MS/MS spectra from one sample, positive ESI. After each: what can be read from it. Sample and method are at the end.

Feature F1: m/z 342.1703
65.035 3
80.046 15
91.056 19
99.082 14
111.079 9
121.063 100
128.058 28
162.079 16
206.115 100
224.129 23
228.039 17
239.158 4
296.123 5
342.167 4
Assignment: Tentative composition C20H24NO4+. A better scan would help confirm this. Much of the strong signal is not assigned to this ion. Observed at 1034 s.

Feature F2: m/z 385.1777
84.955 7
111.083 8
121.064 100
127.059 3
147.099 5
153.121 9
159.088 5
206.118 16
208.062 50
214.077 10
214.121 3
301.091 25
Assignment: C21H25N2O5+; most likely C21H24N2O5 as [M+H]+. No structure assigned. (p = 0.72). Observed at 1075 s.
Fragment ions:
  208.062 C10H10NO4+
  206.118 C12H16NO2+
  121.064 C8H9O+

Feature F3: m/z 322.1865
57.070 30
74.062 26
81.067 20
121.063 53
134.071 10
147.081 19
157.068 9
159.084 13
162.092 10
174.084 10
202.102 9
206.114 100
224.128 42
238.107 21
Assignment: By mass alone: 74.062 C3H8NO+, 57.070 C4H9+. Ranked ion formulas (unconfirmed): C14H28NO7+ (79% of fragment height). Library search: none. Observed at 1038 s.

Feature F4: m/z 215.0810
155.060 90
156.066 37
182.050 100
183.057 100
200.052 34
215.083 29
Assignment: C12H11N2O2+; most likely C12H10N2O2 as [M+H]+. No structure assigned. A better scan would help confirm this. (p = 0.90). Observed at 1049 s.
Fragment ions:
  215.083 precursor
  183.057 C11H7N2O+ (loss of CH4O)
  155.060 C10H7N2+ (loss of C2H4O2)

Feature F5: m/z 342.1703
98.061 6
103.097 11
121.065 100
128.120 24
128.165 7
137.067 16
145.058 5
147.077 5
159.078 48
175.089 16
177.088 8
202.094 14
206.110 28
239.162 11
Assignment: Tentative composition C20H24NO4+. (p = 0.86). Observed at 1019 s.
Fragment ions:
  121.065 C8H9O+
  98.061 C5H8NO+

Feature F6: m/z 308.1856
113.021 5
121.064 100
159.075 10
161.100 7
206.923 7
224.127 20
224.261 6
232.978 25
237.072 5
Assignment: Tentative composition C17H26NO4+. (p = 0.71). Observed at 1015 s.
Fragment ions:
  224.127 C12H18NO3+ (loss of C5H8O)
  121.064 C8H9O+

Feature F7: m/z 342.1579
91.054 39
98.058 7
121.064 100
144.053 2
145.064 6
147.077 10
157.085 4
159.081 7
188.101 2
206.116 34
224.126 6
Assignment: Formula: undetermined. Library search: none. Observed at 977 s.

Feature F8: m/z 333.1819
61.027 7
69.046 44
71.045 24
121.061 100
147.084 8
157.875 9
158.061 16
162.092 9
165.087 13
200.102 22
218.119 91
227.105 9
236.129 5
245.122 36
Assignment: By mass alone: 69.046 C3H5N2+, 61.027 C2H5O2+. Ranked ion formulas (unconfirmed): C18H25N2O4+ (71% of fragment height). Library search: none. Observed at 1063 s.

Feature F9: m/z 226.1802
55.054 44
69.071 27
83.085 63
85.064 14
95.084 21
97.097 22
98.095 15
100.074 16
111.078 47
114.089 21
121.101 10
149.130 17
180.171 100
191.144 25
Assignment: Composition C13H24NO2+; not identified further. Observed at 1085 s.

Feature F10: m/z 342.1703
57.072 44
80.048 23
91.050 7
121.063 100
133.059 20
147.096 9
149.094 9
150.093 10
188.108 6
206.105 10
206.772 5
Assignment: Tentative composition C20H24NO4+. (p = 0.57). Observed at 1021 s.
Fragment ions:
  188.108 C12H14NO+
  150.093 C9H12NO+
  121.063 C8H9O+
  80.048 C5H6N+
  57.072 C4H9+

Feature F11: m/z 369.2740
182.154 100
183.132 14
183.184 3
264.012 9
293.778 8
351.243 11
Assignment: Ranked ion formulas (unconfirmed): C20H37N2O4+ (61% of fragment height). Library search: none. Observed at 1007 s.

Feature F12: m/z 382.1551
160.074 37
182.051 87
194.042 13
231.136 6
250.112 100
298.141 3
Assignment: Likely CSc1nc(NCC=C(C)C)c2ncn(C3OC(CO)C(O)C3O)c2n1 (C16H23N5O4S, [M+H]+). (p = 0.70). Observed at 1044 s.
Possible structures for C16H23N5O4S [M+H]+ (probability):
  CSc1nc(NCC=C(C)C)c2ncn(C3OC(CO)C(O)C3O)c2n1: 0.70
  other: 0.30
Fragment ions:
  250.112 C11H16N5S+

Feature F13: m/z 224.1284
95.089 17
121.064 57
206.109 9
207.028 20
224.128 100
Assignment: Tentative composition C12H18NO3+. (p = 0.71). Observed at 1007 s.
Fragment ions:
  224.128 precursor
  121.064 C8H9O+

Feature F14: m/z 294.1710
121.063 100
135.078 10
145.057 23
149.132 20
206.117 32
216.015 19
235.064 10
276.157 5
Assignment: Ranked ion formulas (unconfirmed): C16H24NO4+ (59% of fragment height). Top candidate: [M+H]+ of C16H23NO4. If C16H24NO4+: fragments: 276.157 C16H22NO3+, 206.117 C12H16NO2+, 149.132 C11H17+, 121.063 C8H9O+. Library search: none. Observed at 1055 s.

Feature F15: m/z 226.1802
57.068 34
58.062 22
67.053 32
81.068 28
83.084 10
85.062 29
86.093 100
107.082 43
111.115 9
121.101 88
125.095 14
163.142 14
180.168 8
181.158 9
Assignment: Composition C13H24NO2+; not identified further. A better scan would help confirm this. Much of the strong signal is not assigned to this ion. Observed at 1074 s.

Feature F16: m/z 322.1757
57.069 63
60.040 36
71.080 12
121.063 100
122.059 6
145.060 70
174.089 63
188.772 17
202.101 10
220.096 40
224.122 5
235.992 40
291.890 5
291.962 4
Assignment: Tentative composition C16H24N3O4+. A better scan would help confirm this. (p = 0.79). Observed at 977 s.
Fragment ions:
  220.096 C12H14NO3+
  145.060 C5H9N2O3+
  122.059 C7H8NO+
  57.069 C4H9+

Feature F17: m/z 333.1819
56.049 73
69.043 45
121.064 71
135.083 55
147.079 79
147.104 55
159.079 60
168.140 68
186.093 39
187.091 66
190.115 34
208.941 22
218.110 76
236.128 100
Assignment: By mass alone: 168.140 C10H18NO+, 56.049 C3H6N+. Formula: undetermined. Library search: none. Observed at 1038 s.

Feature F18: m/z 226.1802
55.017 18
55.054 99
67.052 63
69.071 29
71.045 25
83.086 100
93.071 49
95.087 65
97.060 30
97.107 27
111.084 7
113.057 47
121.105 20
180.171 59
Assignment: Tentative composition C13H24NO2+. (p = 0.87). Observed at 1100 s.
Fragment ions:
  95.087 C7H11+
  93.071 C7H9+
  83.086 C6H11+
  69.071 C5H9+
  55.054 C4H7+
  55.017 C3H3O+

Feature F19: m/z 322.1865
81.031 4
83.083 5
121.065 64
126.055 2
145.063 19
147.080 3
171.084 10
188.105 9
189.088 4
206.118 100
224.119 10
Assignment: Formula: undetermined. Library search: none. Observed at 1012 s.

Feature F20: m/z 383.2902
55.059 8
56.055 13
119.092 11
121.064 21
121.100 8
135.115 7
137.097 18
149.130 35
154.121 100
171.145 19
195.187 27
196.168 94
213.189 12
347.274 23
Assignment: Tentative composition C21H39N2O4+. A better scan would help confirm this. (p = 0.72). Observed at 1113 s.
Possible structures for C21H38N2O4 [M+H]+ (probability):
  NCC1(CC(=O)OCCCOC(=O)CC2(CN)CCCCC2)CCCCC1: 0.12
  other: 0.88
Fragment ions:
  196.168 C12H22NO+
  195.187 C12H23N2+
  154.121 C9H16NO+
  149.130 C6H17N2O2+
  137.097 C9H13O+
  135.115 C5H15N2O2+
  121.100 C9H13+
  121.064 C8H9O+

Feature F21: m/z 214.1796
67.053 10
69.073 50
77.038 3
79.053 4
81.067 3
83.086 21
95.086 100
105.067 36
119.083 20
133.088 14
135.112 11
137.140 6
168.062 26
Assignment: Composition C12H24NO2+; not identified further. Observed at 992 s.

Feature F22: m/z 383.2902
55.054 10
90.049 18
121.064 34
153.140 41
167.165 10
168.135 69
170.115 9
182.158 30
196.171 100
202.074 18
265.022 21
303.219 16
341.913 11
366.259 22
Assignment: Tentative composition C21H39N2O4+. (p = 0.72). Observed at 1098 s.
Fragment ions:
  196.171 C12H22NO+
  153.140 C9H17N2+
  121.064 C8H9O+
  55.054 C4H7+

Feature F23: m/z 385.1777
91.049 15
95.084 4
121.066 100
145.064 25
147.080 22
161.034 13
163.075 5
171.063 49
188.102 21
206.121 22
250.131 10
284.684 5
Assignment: Tentative composition C21H25N2O5+. A better scan would help confirm this. (p = 0.79). Observed at 1077 s.
Fragment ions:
  163.075 C10H11O2+
  161.034 C8H5N2O2+
  147.080 C10H11O+
  145.064 C10H9O+
  121.066 C8H9O+
  91.049 C2H7N2O2+

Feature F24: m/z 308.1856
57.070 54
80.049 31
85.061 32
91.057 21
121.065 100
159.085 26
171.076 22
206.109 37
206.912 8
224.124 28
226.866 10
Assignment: Tentative composition C17H26NO4+. (p = 0.51). Observed at 976 s.
Fragment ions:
  121.065 C8H9O+
  80.049 C5H6N+
  57.070 C4H9+

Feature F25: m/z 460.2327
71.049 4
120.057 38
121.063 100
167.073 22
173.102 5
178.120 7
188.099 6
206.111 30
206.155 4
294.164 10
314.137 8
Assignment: Formula: undetermined. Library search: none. Observed at 1092 s.

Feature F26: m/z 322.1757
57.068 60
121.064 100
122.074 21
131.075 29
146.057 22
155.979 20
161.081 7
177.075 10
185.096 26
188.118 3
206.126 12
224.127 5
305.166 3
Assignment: Tentative composition C16H24N3O4+. (p = 0.81). Observed at 974 s.
Fragment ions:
  224.127 C12H18NO3+ (loss of C4H6N2O)
  185.096 C13H13O+
  161.081 C7H13O4+
  146.057 C4H8N3O3+
  121.064 C8H9O+
  57.068 C4H9+

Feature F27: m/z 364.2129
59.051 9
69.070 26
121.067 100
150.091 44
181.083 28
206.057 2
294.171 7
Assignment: Tentative composition C20H30NO5+. Much of the strong signal is not assigned to this ion. Observed at 1091 s.

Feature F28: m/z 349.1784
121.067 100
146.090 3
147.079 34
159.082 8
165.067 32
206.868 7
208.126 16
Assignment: Ranked ion formulas (unconfirmed): C21H26NaO3+ (86% of fragment height). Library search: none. Observed at 975 s.

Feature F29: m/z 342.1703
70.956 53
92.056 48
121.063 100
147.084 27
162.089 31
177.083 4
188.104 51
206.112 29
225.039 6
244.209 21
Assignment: Tentative composition C20H24NO4+. (p = 0.73). Observed at 1031 s.
Fragment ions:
  121.063 C8H9O+

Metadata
Sample origin: Streptomyces sp.
Instrument: 6530A Q-TOF LC/MS
Latitude and longitude as deposited: 26.59 N, 102.03 W
Strain: CC228A
Dataset: Mexican Actinobacterial Isolates
